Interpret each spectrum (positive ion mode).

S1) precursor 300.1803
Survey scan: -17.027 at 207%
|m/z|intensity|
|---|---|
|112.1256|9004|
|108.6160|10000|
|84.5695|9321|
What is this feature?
Ion formula probably C15H26NO5+. This scan alone may not settle the call. Much of the strong signal is not assigned to this ion. RT = 7.7 min Collision energy 30.

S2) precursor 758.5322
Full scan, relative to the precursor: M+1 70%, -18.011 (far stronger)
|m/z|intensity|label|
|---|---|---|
|617.5105|7178||
|506.1631|4670||
|339.2905|10000|C24H37N+•|
|292.9242|4067||
|184.0728|8374|C5H15NO4P+|
|81.0700|5244|C6H9+|
Best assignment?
Ion formula probably C41H77NO9P+. Estimated probability 0.76. RT = 7.7 min Collision energy 30.

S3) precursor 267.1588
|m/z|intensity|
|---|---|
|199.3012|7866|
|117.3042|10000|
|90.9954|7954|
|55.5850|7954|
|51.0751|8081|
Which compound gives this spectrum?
Ion formula probably C15H23O4+. This scan alone may not settle the call. Much of the strong signal is not assigned to this ion. RT = 7.7 min Collision energy 30.

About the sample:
Organism: Caenorhabditis elegans
Mass spectrometer: Thermo Orbitrap ID-X Tribrid
Material: whole worms (day 1 adults)
Time: day 1 adult
Method: positive mode lipidomics, C18
Medium: NGM plates with OP50, 51 mM NaCl
Genotype: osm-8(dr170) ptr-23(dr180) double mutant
Sample: sample source: C.Elegans tissue
Dataset: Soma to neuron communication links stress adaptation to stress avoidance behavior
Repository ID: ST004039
